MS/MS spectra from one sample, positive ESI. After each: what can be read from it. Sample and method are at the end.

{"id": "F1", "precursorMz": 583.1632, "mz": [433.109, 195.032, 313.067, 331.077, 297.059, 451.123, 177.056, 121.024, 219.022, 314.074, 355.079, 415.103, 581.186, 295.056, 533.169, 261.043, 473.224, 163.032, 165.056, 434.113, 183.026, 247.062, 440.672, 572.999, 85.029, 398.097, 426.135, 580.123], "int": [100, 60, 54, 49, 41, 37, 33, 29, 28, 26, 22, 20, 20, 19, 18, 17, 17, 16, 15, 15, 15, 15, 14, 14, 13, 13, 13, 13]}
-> Ion formula probably C26H31O15+. Confidence 0.80. Retention time: 105 s.
Assigned peaks: 451.123 C21H23O11+ (C5H8O4 lost) | 433.109 C21H21O10+ (C5H10O5 lost) | 355.079 C19H15O7+ | 331.077 C17H15O7+ | 313.067 C17H13O6+ | 297.059 C13H13O8+ | 261.043 C6H13O11+ | 165.056 C9H9O3+ | 85.029 C4H5O2+

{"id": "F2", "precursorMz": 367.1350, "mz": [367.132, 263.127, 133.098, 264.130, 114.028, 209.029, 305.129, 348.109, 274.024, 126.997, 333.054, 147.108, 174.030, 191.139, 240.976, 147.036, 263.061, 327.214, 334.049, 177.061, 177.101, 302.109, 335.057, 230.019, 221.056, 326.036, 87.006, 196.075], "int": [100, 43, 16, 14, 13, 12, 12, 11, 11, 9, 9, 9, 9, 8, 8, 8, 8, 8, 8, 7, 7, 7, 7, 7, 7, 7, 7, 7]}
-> Ion formula C16H24NaO8+; adduct and structure open. A better scan would help confirm this. Retention time: 108 s.

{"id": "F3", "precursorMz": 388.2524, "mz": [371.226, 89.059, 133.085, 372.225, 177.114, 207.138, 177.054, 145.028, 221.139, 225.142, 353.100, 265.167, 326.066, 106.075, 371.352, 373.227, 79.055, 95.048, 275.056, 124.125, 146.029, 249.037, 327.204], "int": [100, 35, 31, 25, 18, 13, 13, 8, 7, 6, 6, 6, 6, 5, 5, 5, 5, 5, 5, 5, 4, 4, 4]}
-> Likely Octaethylene glycol, OCCOCCOCCOCCOCCOCCOCCOCCO (C16H34O9, [M+NH4]+). Likely class: Organooxygen compounds. A better scan would help confirm this. Confidence 0.85. Retention time: 108 s.
Ranked candidates for C16H34O9 [M+NH4]+: Octaethylene glycol, OCCOCCOCCOCCOCCOCCOCCOCCO: 0.85 | something else: 0.15
Assigned peaks: 371.226 C16H35O9+ (NH3 lost) | 207.138 C13H19O2+ (C3H19NO7 lost) | 177.054 C10H9O3+ | 145.028 C9H5O2+ | 133.085 C6H13O3+ | 95.048 C6H7O+ | 89.059 C4H9O2+ | 79.055 C6H7+

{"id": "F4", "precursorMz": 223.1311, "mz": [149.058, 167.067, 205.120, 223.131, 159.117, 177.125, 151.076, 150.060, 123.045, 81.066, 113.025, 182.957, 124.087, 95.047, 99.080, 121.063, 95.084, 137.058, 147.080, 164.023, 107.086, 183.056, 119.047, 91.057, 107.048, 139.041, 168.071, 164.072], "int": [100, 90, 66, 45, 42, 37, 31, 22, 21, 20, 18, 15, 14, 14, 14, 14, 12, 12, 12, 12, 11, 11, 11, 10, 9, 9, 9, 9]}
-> Ion formula probably C13H19O3+. Retention time: 109 s.

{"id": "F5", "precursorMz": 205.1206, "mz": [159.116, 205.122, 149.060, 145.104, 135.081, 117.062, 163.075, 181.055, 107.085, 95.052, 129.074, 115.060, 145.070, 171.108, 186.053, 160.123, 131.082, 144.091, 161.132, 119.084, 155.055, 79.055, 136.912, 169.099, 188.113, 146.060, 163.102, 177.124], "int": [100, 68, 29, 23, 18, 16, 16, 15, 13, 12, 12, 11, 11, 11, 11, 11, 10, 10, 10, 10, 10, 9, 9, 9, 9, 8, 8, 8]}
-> Ion formula probably C13H17O2+. Confidence 0.61. Retention time: 109 s.
Assigned peaks: 205.122 C13H17O2+ (precursor) | 169.099 C13H13+ (2 H2O lost) | 163.075 C10H11O2+ (C3H6 lost) | 161.132 C12H17+ (CO2 lost) | 159.116 C12H15+ (CH2O2 lost) | 149.060 C9H9O2+ (C4H8 lost) | 135.081 C9H11O+ (C4H6O lost) | 119.084 C9H11+ (C4H6O2 lost) | 107.085 C8H11+ (C5H6O2 lost) | 79.055 C6H7+ (C7H10O2 lost)

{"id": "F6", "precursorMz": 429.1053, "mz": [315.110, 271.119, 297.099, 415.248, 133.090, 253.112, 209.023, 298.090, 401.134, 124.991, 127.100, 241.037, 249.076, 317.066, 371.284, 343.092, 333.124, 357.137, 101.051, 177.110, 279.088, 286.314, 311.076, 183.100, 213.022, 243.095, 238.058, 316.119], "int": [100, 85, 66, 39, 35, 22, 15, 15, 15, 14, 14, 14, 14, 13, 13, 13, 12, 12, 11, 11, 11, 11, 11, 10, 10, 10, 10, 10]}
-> Tentative formulas, best first: C20H21N4O3S2+, score 0.09. Retention time: 110 s.

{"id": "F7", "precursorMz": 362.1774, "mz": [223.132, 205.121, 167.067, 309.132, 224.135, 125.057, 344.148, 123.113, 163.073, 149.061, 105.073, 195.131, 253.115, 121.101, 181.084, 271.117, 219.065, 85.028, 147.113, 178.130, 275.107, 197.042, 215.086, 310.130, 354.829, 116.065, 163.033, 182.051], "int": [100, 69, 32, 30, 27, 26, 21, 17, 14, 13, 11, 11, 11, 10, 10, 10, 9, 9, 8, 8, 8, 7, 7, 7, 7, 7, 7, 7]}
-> Likely formula C16H24O8 ([M+NH4]+, ion C16H28NO8+). A better scan would help confirm this. Confidence 0.74. Retention time: 110 s.
Assigned peaks: 310.130 C15H20NO6+ (CH8O2 lost) | 309.132 C16H21O6+ (2 H2O + NH3 lost) | 271.117 C13H19O6+ (C3H9NO2 lost) | 223.132 C13H19O3+ (C3H9NO5 lost) | 205.121 C13H17O2+ (C3H11NO6 lost) | 197.042 C9H9O5+ (C7H19NO3 lost) | 181.084 C10H13O3+ (C6H15NO5 lost) | 163.073 C10H11O2+ (C6H17NO6 lost) | 121.101 C9H13+ | 85.028 C4H5O2+

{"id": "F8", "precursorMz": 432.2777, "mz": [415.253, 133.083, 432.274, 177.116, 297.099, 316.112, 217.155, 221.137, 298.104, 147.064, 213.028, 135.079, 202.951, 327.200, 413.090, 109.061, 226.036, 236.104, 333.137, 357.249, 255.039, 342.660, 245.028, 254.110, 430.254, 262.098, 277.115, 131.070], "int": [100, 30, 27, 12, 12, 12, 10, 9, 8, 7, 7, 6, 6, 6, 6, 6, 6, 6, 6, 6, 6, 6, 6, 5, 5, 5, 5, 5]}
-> Likely Nonaethylene glycol, OCCOCCOCCOCCOCCOCCOCCOCCOCCO (C18H38O10, [M+NH4]+). A better scan would help confirm this. Confidence 0.73. Retention time: 111 s.
Ranked candidates for C18H38O10 [M+NH4]+: Nonaethylene glycol, OCCOCCOCCOCCOCCOCCOCCOCCOCCO: 0.73 | something else: 0.27
Assigned peaks: 432.274 C18H42NO10+ (precursor) | 415.253 C18H39O10+ (NH3 lost) | 327.200 C14H31O8+ (C4H11NO2 lost) | 221.137 C10H21O5+ | 147.064 C6H11O4+ | 135.079 C9H11O+ | 131.070 C6H11O3+

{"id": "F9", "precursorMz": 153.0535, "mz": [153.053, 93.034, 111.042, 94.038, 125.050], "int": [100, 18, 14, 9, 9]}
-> Likely formula C8H8O3 ([M+H]+, ion C8H9O3+). Confidence 0.83. Retention time: 115 s.
Ranked candidates for C8H8O3 [M+H]+: Resorcinol monoacetate, CC(=O)Oc1cccc(O)c1: 0.37 | 4-acetoxyphenol, CC(=O)Oc1ccc(O)cc1: 0.08 | (5-methylidene-4-oxocyclopent-2-en-1-yl) acetate, C=C1C(=O)C=CC1OC(C)=O: 0.05 | something else: 0.50
Assigned peaks: 153.053 C8H9O3+ (precursor) | 111.042 C6H7O2+ (C2H2O lost) | 93.034 C6H5O+ (C2H4O2 lost)

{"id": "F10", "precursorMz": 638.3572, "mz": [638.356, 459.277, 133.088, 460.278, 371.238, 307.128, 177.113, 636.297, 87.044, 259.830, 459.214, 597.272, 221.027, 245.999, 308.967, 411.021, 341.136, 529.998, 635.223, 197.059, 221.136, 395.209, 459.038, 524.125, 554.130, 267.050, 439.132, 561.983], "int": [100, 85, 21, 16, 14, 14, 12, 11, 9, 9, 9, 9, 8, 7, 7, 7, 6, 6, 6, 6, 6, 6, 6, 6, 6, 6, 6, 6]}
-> Ion formula C26H56NO16+; adduct and structure open. Likely class: Organooxygen compounds. A better scan would help confirm this. Confidence 0.95. Retention time: 116 s.
Assigned peaks: 638.356 C26H56NO16+ (precursor) | 459.277 C20H43O11+ (C6H13NO5 lost) | 341.136 C20H21O5+ | 267.050 C12H11O7+ | 221.136 C10H21O5+ | 221.027 C7H9O8+ | 197.059 C13H9O2+ | 177.113 C8H17O4+ | 87.044 C4H7O2+

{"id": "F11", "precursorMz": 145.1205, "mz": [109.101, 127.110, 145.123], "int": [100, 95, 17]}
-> Likely formula C8H16O2 ([M+H]+, ion C8H17O2+). Confidence 0.85. Retention time: 119 s.
Ranked candidates for C8H16O2 [M+H]+: Tetrahydro-2,5-dimethyl-2H-pyranmethanol, CC1CCC(C)(CO)OC1: 0.13 | something else: 0.87
Assigned peaks: 145.123 C8H17O2+ (precursor) | 127.110 C8H15O+ (H2O lost) | 109.101 C8H13+ (2 H2O lost)

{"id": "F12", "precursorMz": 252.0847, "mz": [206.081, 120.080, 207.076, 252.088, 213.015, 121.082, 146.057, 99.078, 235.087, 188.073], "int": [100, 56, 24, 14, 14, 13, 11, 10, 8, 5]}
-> Likely n-carboxyacetyl-d-phenylalanine, O=C(O)CC(=O)NC(Cc1ccccc1)C(=O)O (C12H13NO5, [M+H]+). Likely class: Carboxylic acids and derivatives. Confidence 0.72. Retention time: 119 s.
Ranked candidates for C12H13NO5 [M+H]+: n-carboxyacetyl-d-phenylalanine, O=C(O)CC(=O)NC(Cc1ccccc1)C(=O)O: 0.72 | something else: 0.28
Assigned peaks: 252.088 C12H14NO5+ (precursor) | 206.081 C11H12NO3+ (CH2O2 lost) | 120.080 C8H10N+ phenylalanine immonium

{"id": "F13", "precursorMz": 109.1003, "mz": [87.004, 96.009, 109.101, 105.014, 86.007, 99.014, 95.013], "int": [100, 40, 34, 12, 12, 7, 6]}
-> Ion formula C8H13+; adduct and structure open. A better scan would help confirm this. Some main peaks are unassigned, so the spectrum may be mixed. Retention time: 121 s.

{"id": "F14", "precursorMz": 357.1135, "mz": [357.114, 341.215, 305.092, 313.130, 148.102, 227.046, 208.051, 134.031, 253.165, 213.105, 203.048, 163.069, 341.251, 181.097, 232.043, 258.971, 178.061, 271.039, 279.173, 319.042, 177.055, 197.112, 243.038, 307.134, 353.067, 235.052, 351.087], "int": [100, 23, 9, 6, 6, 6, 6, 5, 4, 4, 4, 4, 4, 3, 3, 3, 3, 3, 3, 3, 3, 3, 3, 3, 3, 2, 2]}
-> Ion formula C14H22NaO9+; adduct and structure open. This ion alone may not settle the call. Retention time: 121 s.

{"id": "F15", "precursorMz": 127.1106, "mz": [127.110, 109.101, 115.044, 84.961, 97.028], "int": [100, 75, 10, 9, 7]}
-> Likely formula C8H14O ([M+H]+, ion C8H15O+). Confidence 0.77. Retention time: 122 s.
Assigned peaks: 127.110 C8H15O+ (precursor) | 109.101 C8H13+ (H2O lost)

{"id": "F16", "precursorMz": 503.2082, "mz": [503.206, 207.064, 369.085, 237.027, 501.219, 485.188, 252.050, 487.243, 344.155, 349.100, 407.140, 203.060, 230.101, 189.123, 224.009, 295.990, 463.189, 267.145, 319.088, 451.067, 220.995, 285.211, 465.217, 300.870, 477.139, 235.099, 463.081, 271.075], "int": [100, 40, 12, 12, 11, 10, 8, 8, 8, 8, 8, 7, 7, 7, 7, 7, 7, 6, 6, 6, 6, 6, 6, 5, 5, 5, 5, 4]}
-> Ion formula C21H36NaO12+; adduct and structure open. This ion alone may not settle the call. Retention time: 122 s.

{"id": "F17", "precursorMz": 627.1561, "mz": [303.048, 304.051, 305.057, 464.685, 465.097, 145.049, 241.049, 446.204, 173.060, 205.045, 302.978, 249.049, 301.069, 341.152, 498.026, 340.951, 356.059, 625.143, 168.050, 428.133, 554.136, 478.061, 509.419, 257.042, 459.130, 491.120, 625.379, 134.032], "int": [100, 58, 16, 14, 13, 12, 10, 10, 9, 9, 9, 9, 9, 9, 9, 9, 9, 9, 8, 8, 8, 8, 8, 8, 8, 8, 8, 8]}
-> [M+H]+ of C27H30O17; probably Quercetin 3-O-sophoroside, O=c1c(OC2OC(CO)C(O)C(O)C2OC2OC(CO)C(O)C(O)C2O)c(-c2ccc(O)c(O)c2)oc2cc(O)cc(O)c12 or a near isomer. Confidence 0.73. Retention time: 122 s.
Ranked candidates for C27H30O17 [M+H]+: Quercetin 3-O-sophoroside, O=c1c(OC2OC(CO)C(O)C(O)C2OC2OC(CO)C(O)C(O)C2O)c(-c2ccc(O)c(O)c2)oc2cc(O)cc(O)c12: 0.06 | q-Gal-glu, O=c1c(OC2OC(CO)C(O)C(O)C2O)c(-c2ccc(O)c(O)c2)oc2cc(OC3OC(CO)C(O)C(O)C3O)cc(O)c12: 0.06 | Quercetin 3-gentiobioside, O=c1c(OC2OC(COC3OC(CO)C(O)C(O)C3O)C(O)C(O)C2O)c(-c2ccc(O)c(O)c2)oc2cc(O)cc(O)c12: 0.04 | something else: 0.84
Assigned peaks: 465.097 C21H21O12+ (C6H10O5 lost) | 341.152 C24H21O2+ | 303.048 C15H11O7+ | 301.069 C16H13O6+ | 257.042 C14H9O5+ | 241.049 C14H9O4+ | 173.060 C11H9O2+ | 145.049 C6H9O4+

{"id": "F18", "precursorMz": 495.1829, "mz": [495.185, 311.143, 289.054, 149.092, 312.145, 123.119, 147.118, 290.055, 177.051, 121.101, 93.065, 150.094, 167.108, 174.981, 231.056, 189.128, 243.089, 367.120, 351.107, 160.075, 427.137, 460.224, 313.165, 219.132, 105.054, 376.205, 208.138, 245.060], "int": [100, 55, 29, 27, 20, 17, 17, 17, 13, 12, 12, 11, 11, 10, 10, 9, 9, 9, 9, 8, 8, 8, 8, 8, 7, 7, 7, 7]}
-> Ion formula probably C24H31O11+. A better scan would help confirm this. Retention time: 131 s.

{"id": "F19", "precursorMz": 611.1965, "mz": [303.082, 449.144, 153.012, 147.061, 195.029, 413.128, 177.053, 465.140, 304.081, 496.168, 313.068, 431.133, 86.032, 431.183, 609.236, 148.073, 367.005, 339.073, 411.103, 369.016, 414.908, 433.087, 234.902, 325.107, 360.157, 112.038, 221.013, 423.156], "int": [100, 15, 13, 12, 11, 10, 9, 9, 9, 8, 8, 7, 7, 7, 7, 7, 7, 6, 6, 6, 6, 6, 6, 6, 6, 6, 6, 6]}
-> [M+H]+ of C28H34O15; probably Hesperidin, COc1ccc(C2CC(=O)c3c(O)cc(OC4OC(COC5OC(C)C(O)C(O)C5O)C(O)C(O)C4O)cc3O2)cc1O or a near isomer. Likely class: Flavonoids. Confidence 0.75. Retention time: 131 s.
Assigned peaks: 465.140 C22H25O11+ (C6H10O4 lost) | 449.144 C22H25O10+ (C6H10O5 lost) | 431.183 C27H27O5+ (CH8O10 lost) | 431.133 C22H23O9+ (C6H12O6 lost) | 413.128 C15H25O13+ (C13H10O2 lost) | 339.073 C8H19O14+ | 325.107 C19H17O5+ | 313.068 C17H13O6+ | 221.013 C3H9O11+ | 195.029 C9H7O5+ | 177.053 C10H9O3+

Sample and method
Sample origin: Citrus sinensis
Acquired on: maXis 4G
Study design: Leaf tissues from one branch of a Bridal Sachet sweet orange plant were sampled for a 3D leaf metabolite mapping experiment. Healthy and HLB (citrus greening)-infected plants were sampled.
Extract: ethanol (100%)
Material: leaf
Project: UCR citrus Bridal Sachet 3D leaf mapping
Keywords: citrus, orange, HLB, greening, leaf
